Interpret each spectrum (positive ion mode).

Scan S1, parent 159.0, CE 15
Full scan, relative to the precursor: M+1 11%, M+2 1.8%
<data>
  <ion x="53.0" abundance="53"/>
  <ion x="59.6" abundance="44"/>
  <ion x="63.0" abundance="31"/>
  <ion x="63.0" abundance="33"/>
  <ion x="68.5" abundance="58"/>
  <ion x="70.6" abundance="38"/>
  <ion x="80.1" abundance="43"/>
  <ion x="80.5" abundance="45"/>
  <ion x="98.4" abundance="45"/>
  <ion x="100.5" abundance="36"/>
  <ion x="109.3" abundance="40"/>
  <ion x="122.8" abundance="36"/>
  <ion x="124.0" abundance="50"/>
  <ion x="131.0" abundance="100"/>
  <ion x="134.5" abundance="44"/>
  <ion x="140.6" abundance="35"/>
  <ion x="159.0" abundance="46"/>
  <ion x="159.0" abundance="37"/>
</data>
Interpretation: Tentative composition C10H7O2+. The call may need more than this one scan. Retention 6.2 min.

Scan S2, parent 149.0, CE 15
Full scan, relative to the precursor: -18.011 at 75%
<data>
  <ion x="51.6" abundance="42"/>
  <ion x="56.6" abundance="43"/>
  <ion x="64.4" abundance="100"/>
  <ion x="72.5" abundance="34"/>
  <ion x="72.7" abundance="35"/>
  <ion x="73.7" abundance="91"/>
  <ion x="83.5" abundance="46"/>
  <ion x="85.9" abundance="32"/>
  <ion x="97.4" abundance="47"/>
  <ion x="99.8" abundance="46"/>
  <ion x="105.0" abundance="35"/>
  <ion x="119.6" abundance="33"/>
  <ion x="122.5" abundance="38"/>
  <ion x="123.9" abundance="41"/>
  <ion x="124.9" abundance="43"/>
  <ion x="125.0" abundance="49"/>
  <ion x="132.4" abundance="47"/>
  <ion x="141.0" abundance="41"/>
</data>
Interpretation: Tentative composition C8H5O3+. The call may need more than this one scan. Retention 6.9 min.

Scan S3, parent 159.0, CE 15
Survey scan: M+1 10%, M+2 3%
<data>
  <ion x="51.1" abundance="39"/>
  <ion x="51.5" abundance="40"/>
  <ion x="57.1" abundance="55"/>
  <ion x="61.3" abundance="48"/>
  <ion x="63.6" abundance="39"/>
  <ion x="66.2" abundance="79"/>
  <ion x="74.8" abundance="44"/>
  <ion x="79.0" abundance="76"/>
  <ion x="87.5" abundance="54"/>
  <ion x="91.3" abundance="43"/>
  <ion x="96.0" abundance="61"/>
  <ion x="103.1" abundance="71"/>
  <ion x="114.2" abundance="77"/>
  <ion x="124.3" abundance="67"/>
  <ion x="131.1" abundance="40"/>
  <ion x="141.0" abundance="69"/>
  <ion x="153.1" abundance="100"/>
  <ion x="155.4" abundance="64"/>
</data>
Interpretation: Tentative composition C10H7O2+. The call may need more than this one scan. Retention 7.2 min.

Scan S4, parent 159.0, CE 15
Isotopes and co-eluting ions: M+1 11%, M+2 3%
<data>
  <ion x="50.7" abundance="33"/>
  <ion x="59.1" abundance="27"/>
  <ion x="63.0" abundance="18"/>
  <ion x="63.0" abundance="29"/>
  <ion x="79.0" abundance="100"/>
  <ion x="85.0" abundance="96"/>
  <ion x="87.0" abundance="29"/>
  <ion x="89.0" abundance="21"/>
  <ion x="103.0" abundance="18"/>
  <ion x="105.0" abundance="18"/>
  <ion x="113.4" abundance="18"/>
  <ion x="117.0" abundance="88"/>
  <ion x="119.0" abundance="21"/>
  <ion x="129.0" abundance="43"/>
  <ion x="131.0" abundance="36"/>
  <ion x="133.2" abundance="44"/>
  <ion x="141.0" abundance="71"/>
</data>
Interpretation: Tentative composition C10H7O2+. The call may need more than this one scan. Retention 7.6 min.

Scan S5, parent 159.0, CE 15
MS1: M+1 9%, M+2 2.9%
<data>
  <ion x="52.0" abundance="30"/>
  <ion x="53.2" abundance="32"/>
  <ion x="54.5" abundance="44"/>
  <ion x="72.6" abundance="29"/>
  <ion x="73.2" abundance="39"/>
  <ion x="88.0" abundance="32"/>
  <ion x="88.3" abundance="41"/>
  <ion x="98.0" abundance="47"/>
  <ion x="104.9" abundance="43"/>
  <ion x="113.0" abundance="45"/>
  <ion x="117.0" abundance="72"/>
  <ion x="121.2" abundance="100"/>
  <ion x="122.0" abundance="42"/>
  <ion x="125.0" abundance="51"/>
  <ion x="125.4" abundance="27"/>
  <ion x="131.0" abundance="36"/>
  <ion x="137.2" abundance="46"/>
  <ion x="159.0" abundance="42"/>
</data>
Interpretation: Tentative composition C10H7O2+. The call may need more than this one scan. Retention 8.1 min.

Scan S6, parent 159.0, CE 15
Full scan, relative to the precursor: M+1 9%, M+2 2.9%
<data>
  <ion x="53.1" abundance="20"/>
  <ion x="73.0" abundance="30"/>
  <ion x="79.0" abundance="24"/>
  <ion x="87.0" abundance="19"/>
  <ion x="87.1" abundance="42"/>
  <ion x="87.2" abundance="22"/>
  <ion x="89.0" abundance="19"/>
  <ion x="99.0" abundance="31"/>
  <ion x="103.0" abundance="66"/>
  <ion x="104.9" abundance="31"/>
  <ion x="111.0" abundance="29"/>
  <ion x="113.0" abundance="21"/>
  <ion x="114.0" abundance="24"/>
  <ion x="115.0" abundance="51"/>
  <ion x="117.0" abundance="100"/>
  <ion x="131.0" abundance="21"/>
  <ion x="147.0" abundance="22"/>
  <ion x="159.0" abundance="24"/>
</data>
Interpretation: Tentative composition C10H7O2+. The call may need more than this one scan. Retention 8.1 min.

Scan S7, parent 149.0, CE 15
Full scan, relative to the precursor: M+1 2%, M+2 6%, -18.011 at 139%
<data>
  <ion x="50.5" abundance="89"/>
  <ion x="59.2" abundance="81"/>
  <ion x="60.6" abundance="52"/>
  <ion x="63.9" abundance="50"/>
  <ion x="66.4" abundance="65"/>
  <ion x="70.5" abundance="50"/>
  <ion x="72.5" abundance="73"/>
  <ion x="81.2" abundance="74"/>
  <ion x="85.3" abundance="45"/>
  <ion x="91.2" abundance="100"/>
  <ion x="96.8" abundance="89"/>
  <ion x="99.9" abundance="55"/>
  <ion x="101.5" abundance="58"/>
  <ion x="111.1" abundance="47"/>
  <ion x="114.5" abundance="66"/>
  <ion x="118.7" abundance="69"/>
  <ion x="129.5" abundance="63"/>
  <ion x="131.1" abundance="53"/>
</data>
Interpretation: Tentative composition C8H5O3+. The call may need more than this one scan. Retention 8.9 min.

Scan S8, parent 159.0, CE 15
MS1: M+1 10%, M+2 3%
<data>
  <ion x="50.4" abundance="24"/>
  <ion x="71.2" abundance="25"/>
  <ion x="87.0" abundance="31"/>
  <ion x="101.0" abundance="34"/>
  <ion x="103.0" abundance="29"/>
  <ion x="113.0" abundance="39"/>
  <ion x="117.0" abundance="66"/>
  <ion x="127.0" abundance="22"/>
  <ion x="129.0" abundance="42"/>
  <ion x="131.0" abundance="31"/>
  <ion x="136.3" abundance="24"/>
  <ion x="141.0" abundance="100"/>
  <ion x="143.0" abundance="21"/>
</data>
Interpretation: Tentative composition C10H7O2+. The call may need more than this one scan. Retention 8.9 min.

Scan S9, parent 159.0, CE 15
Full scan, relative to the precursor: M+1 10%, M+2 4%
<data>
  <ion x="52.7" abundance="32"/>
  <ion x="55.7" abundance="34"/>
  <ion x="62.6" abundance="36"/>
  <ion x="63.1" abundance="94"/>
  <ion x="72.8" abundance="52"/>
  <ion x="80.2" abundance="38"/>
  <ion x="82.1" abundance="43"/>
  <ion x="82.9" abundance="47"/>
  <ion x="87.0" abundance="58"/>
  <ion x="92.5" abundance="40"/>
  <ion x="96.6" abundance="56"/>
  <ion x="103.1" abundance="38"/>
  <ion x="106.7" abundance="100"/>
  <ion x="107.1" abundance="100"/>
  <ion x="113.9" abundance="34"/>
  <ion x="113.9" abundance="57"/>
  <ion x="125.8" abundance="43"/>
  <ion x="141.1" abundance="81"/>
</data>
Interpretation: Tentative composition C10H7O2+. The call may need more than this one scan. Retention 9.1 min.

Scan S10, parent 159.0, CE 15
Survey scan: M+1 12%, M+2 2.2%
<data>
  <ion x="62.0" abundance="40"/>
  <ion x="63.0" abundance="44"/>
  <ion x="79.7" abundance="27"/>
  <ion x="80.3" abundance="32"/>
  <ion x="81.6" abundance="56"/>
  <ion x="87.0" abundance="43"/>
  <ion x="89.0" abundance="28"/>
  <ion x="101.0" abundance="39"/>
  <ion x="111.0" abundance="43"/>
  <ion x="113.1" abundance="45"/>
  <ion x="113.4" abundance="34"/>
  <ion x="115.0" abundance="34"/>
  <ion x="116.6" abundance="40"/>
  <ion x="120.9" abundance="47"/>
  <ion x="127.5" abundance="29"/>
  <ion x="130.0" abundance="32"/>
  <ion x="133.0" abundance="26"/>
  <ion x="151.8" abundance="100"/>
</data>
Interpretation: Tentative composition C10H7O2+. The call may need more than this one scan. Retention 9.3 min.

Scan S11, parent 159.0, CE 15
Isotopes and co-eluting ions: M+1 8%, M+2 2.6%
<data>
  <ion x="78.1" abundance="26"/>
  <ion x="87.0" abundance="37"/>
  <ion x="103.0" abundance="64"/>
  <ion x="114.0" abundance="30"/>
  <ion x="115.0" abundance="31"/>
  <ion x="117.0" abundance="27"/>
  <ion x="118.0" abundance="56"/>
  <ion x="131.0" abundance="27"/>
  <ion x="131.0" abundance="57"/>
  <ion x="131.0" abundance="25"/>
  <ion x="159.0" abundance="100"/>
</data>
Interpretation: Tentative composition C10H7O2+. The call may need more than this one scan. Retention 9.6 min.

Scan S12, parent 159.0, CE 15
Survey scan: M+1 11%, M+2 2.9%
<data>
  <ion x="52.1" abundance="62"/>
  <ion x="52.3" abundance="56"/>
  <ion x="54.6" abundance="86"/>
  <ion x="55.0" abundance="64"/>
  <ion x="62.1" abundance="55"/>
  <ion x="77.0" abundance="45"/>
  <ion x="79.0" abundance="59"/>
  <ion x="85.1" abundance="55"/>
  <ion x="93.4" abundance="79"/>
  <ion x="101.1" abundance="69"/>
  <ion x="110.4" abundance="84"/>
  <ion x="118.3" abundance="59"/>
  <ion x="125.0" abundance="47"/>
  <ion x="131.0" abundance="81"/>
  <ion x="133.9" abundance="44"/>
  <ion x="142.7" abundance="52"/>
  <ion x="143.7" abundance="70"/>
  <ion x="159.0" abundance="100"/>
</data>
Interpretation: Tentative composition C10H7O2+. The call may need more than this one scan. Retention 9.9 min.

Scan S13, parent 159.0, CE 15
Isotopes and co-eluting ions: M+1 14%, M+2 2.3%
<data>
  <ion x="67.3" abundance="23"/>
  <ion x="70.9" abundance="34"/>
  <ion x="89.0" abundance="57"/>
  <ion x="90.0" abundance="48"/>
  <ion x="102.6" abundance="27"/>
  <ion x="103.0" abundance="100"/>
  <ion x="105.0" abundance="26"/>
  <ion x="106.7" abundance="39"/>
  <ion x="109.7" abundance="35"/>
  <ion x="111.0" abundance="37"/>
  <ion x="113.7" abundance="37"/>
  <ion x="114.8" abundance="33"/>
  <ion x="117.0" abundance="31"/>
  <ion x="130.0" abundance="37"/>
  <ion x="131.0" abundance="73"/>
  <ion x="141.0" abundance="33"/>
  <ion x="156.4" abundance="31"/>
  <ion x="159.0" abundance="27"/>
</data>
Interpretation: Tentative composition C10H7O2+. The call may need more than this one scan. Retention 10.1 min.

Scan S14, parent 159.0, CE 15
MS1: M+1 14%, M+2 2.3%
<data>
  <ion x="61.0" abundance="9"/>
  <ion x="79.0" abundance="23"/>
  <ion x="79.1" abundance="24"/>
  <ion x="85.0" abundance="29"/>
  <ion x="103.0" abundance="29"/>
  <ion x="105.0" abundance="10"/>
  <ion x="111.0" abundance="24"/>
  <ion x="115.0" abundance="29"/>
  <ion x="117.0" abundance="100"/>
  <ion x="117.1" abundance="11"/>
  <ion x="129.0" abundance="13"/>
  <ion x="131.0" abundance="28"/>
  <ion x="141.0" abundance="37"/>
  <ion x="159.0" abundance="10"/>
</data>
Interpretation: Tentative composition C10H7O2+. The call may need more than this one scan. Retention 10.1 min.

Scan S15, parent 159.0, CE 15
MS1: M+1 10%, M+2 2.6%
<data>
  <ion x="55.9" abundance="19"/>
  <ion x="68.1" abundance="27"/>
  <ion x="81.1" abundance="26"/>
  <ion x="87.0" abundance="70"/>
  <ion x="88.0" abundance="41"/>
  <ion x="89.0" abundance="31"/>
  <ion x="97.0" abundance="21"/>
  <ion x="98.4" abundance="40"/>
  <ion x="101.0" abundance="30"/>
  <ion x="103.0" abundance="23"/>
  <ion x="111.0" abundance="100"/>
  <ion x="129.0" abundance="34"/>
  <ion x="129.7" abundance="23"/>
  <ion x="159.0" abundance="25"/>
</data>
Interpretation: Tentative composition C10H7O2+. The call may need more than this one scan. Retention 10.3 min.

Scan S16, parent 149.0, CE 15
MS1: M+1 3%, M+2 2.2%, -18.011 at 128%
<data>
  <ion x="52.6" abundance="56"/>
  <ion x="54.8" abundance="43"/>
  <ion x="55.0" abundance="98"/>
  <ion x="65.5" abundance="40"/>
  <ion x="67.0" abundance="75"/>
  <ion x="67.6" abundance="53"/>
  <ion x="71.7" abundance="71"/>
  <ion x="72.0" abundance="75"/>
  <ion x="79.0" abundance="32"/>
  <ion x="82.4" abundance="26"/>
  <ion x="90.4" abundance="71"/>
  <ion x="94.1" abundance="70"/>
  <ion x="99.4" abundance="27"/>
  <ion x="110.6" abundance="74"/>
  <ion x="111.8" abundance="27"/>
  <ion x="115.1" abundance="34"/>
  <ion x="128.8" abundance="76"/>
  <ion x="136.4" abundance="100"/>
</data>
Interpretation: Tentative composition C8H5O3+. The call may need more than this one scan. Retention 10.6 min.

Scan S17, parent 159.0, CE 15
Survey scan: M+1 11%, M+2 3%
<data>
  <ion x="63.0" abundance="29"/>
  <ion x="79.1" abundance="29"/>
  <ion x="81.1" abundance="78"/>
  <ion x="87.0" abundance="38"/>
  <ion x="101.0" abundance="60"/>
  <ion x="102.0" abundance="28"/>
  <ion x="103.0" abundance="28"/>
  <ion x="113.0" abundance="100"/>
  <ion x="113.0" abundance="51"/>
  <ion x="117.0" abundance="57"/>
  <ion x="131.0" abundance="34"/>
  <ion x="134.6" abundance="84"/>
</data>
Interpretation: Tentative composition C10H7O2+. The call may need more than this one scan. Retention 10.6 min.

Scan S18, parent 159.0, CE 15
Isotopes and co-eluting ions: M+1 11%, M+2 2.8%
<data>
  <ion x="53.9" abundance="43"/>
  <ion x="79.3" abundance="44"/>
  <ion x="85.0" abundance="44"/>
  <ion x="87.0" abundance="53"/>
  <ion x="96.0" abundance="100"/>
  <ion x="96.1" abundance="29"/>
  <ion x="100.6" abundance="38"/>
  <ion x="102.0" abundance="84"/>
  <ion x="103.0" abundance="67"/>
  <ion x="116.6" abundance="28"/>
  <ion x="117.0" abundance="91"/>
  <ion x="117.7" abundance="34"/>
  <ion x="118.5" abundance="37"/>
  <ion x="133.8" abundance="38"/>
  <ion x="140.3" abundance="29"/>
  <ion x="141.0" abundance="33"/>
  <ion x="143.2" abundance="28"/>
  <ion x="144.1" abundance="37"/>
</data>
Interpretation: Tentative composition C10H7O2+. The call may need more than this one scan. Retention 10.8 min.

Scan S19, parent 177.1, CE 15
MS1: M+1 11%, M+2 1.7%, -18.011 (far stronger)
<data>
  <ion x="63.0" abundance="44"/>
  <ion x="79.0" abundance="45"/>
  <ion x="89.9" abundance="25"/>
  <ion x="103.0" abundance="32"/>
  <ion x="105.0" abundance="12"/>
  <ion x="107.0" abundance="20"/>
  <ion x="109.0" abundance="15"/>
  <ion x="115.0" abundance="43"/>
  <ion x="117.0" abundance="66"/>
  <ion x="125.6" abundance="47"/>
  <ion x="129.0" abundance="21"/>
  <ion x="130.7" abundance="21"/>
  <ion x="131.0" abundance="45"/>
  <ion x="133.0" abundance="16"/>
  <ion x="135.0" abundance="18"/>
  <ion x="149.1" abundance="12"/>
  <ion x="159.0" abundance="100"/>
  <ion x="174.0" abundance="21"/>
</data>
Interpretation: Tentative composition C10H9O3+. The call may need more than this one scan. Retention 11.1 min.

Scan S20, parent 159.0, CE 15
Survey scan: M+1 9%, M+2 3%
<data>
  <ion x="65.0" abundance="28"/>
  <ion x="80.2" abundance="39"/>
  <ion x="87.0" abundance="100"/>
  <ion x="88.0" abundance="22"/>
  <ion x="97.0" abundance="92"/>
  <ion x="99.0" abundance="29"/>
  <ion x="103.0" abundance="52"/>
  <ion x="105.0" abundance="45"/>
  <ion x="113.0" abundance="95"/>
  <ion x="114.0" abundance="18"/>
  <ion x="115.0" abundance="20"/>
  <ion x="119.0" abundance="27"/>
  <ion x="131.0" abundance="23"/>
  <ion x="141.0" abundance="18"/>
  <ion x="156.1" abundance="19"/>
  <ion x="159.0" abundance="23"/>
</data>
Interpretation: Tentative composition C10H7O2+. The call may need more than this one scan. Retention 11.1 min.

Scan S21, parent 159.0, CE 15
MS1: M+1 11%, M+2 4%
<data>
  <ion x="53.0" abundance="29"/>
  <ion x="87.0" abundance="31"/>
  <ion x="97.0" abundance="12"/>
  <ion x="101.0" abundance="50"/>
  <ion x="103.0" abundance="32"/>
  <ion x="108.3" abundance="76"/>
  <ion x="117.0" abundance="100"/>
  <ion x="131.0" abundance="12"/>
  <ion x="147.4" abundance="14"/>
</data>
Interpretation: Tentative composition C10H7O2+. The call may need more than this one scan. Retention 11.3 min.

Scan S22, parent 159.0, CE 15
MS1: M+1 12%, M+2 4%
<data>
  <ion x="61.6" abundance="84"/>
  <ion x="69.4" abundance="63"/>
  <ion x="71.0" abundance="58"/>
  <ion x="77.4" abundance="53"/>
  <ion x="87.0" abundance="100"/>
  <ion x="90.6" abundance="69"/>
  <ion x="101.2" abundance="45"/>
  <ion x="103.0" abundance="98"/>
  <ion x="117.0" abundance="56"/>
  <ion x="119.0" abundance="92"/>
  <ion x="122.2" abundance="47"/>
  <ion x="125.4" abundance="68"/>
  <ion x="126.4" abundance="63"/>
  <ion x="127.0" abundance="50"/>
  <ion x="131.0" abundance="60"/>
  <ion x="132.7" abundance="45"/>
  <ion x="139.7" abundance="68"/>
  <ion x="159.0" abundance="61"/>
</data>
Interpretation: Tentative composition C10H7O2+. The call may need more than this one scan. Retention 11.5 min.

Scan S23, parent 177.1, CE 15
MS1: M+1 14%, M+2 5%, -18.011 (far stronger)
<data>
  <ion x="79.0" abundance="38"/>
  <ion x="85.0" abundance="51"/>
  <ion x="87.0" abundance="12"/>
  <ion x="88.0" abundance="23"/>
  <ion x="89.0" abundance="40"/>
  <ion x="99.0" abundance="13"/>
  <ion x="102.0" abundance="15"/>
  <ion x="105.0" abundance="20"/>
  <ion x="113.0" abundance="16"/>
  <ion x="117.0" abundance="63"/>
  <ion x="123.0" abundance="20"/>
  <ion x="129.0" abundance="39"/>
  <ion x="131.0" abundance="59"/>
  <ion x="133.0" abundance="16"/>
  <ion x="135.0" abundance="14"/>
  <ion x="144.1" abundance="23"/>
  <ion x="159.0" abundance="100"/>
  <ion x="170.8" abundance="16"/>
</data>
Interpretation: Tentative composition C10H9O3+. The call may need more than this one scan. Retention 11.7 min.

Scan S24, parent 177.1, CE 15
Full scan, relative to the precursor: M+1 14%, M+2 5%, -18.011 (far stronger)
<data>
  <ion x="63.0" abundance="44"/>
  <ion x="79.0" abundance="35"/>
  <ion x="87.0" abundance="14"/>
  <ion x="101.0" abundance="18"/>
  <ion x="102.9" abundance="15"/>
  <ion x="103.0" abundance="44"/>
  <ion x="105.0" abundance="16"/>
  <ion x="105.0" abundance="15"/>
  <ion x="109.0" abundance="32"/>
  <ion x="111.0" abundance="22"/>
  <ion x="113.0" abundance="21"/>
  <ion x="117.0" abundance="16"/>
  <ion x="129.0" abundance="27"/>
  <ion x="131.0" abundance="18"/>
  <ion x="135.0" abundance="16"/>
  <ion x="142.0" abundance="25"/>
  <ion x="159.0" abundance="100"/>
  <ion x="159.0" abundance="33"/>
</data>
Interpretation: Tentative composition C10H9O3+. The call may need more than this one scan. Retention 11.7 min.

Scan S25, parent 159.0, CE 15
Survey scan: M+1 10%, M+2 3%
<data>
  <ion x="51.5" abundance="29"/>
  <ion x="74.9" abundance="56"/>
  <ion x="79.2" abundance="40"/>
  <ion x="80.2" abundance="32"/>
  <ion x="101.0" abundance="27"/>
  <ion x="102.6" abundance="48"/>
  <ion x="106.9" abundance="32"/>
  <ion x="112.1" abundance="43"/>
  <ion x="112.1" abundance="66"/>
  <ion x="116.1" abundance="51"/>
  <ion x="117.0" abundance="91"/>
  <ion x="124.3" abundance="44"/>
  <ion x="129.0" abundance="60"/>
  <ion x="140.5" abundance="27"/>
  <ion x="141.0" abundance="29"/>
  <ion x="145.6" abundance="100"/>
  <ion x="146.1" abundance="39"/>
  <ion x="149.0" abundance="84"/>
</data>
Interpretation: Tentative composition C10H7O2+. The call may need more than this one scan. Retention 11.8 min.

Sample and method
Instrument: Waters SYNAPT G2-S
